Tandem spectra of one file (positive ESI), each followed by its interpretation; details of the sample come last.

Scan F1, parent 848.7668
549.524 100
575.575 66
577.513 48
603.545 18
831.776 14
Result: C53H102NO6+; most likely C53H98O6 as [M+NH4]+. No structure assigned. Class: Glycerolipids. tR 1645 s.
Assigned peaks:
- 575.575 = C39H75O2+
- 549.524 = C36H69O3+

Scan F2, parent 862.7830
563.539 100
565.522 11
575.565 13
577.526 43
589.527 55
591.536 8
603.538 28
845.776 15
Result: Tentative composition C54H104NO6+. tR 1660 s.
Assigned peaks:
- 591.536 = C38H71O4+
- 563.539 = C37H71O3+

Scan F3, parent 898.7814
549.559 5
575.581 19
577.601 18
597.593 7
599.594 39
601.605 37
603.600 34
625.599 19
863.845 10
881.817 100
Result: Tentative composition C57H104NO6+. tR 1637 s.

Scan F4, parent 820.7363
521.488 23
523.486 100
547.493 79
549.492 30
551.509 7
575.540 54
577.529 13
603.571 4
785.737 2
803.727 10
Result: Ion formula C51H98NO6+; adduct and structure open. A better scan would help confirm this. tR 1626 s.

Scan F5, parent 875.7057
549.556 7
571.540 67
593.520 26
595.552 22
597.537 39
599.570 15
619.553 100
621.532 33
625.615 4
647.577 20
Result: Ion formula C55H96NaO6+; adduct and structure open. A better scan would help confirm this. tR 1613 s.

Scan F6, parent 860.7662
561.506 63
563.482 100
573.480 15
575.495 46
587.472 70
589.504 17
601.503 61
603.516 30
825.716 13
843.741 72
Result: Ion formula C54H102NO6+; adduct and structure open. tR 1642 s.

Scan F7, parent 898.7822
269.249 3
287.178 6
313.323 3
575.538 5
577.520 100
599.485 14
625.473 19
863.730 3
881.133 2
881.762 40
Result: C57H104NO6+; most likely C57H100O6 as [M+NH4]+. No structure assigned. tR 1646 s.
Assigned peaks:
- 881.762 = C57H101O6+
- 577.520 = C37H69O4+
- 575.538 = C38H71O3+
- 287.178 = C22H23+

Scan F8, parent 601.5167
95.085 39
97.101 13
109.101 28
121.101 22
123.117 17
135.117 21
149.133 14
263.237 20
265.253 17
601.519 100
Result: Tentative composition C39H69O4+. tR 1652 s.
Assigned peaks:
- 601.519 = precursor
- 265.253 = C18H33O+
- 263.237 = C18H31O+
- 149.133 = C11H17+
- 135.117 = C10H15+
- 123.117 = C9H15+
- 121.101 = C9H13+
- 109.101 = C8H13+
- 97.101 = C7H13+
- 95.085 = C7H11+

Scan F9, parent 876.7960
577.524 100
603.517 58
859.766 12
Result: Ion formula C55H106NO6+; adduct and structure open. tR 1670 s.

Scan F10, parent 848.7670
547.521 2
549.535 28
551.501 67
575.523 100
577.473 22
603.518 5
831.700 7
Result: C53H102NO6+; most likely C53H98O6 as [M+NH4]+. No structure assigned. A better scan would help confirm this. tR 1655 s.
Assigned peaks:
- 575.523 = C34H71O6+
- 551.501 = C35H67O4+

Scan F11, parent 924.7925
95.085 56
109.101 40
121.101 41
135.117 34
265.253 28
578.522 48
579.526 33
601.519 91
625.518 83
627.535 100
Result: Tentative composition C59H104NO6+. tR 1629 s.

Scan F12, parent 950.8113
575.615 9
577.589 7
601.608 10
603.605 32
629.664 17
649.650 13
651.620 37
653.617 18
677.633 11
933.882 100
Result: Tentative composition C61H108NO6+. A better scan would help confirm this. tR 1644 s.

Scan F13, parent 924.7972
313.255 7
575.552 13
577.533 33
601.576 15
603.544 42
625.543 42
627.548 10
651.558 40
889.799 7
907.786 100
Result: Tentative composition C59H106NO6+. tR 1639 s.
Assigned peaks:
- 625.543 = C41H71NO3+•
- 601.576 = C37H77O5+
- 577.533 = C41H69O+
- 575.552 = C42H71+

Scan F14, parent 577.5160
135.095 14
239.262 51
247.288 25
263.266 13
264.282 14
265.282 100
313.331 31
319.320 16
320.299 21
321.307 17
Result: Ion formula C37H69O4+; adduct and structure open. A better scan would help confirm this. Some main peaks are unassigned, so the spectrum may be mixed. tR 1656 s.

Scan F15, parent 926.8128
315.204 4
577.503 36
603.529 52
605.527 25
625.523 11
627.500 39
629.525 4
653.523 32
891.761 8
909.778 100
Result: Tentative composition C59H108NO6+. tR 1666 s.

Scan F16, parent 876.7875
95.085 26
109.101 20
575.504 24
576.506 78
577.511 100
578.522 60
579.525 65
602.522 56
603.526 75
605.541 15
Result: Tentative composition C55H104NO6+. The selected precursor is its M+2 isotope peak. tR 1647 s.

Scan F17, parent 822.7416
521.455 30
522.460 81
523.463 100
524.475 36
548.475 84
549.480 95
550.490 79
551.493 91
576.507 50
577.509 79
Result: Tentative composition C51H98NO6+. The selected precursor is its M+2 isotope peak. tR 1618 s.

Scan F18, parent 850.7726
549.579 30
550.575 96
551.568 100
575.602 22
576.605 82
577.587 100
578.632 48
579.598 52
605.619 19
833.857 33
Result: Tentative composition C53H102NO6+. The selected precursor is its M+2 isotope peak. tR 1647 s.

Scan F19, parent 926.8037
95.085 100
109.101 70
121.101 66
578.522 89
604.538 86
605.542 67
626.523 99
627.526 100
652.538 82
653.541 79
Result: Tentative composition C59H106NO6+. tR 1640 s.

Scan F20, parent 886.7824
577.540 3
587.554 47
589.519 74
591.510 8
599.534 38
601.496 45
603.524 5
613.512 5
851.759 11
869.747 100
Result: Ion formula C56H104NO6+; adduct and structure open. A better scan would help confirm this. tR 1640 s.

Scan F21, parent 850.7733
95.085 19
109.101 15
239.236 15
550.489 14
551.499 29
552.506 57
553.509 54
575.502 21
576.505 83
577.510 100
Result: Ion formula C53H102NO6+; adduct and structure open. The selected precursor is its M+2 isotope peak. tR 1658 s.

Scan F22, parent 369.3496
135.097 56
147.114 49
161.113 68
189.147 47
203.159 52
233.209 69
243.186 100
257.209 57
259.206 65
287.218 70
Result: Ion formula C27H45+; adduct and structure open. A better scan would help confirm this. Some main peaks are unassigned, so the spectrum may be mixed. tR 1659 s.

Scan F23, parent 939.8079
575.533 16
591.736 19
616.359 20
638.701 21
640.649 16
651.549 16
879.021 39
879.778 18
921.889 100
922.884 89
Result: Tentative composition C59H107N2O6+. This ion alone may not settle the call. tR 1628 s.

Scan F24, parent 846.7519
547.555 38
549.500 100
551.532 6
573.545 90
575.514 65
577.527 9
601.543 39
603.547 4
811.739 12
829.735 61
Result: Tentative composition C53H100NO6+. tR 1626 s.

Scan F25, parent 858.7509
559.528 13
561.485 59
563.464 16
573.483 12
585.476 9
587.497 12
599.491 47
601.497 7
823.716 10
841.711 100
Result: Ion formula C54H100NO6+; adduct and structure open. tR 1611 s.
Assigned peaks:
- 823.716 = C54H95O5+
- 599.491 = C38H65NO4+•
- 563.464 = C35H63O5+
- 561.485 = C36H65O4+
- 559.528 = C34H71O5+

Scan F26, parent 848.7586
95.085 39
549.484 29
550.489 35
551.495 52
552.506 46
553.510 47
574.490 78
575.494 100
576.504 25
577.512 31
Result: Ion formula C53H100NO6+; adduct and structure open. The selected precursor is its M+2 isotope peak. tR 1631 s.

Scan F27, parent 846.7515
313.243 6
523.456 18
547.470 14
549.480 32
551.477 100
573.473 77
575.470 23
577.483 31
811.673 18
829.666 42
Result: Ion formula C53H100NO6+; adduct and structure open. A better scan would help confirm this. tR 1637 s.

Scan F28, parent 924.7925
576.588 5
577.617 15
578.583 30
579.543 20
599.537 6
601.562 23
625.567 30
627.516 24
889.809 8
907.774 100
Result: Tentative composition C59H104NO6+. The selected precursor is its M+2 isotope peak. tR 1630 s.

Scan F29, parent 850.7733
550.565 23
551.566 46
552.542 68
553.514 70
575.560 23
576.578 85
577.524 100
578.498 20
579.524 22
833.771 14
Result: Ion formula C53H102NO6+; adduct and structure open. The selected precursor is its M+2 isotope peak. tR 1658 s.

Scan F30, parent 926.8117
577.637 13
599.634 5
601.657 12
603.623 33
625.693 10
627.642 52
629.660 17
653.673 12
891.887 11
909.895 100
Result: Ion formula C59H108NO6+; adduct and structure open. A better scan would help confirm this. tR 1658 s.

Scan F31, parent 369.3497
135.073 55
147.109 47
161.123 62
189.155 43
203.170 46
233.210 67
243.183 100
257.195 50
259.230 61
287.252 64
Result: Ion formula C27H45+; adduct and structure open. A better scan would help confirm this. Some main peaks are unassigned, so the spectrum may be mixed. tR 1665 s.

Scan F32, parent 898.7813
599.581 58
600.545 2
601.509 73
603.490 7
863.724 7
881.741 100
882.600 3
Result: Ion formula C57H104NO6+; adduct and structure open. A better scan would help confirm this. tR 1625 s.

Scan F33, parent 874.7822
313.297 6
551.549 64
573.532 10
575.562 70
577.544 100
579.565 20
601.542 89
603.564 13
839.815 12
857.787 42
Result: Ion formula C55H104NO6+; adduct and structure open. Class: Glycerolipids. A better scan would help confirm this. tR 1666 s.
Assigned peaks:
- 857.787 = C55H103NO5+•

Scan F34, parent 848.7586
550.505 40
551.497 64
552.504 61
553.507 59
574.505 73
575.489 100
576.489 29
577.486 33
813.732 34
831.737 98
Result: Ion formula C53H100NO6+; adduct and structure open. The selected precursor is its M+2 isotope peak. tR 1631 s.

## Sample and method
Instrument: LTQ Velos ETD
Run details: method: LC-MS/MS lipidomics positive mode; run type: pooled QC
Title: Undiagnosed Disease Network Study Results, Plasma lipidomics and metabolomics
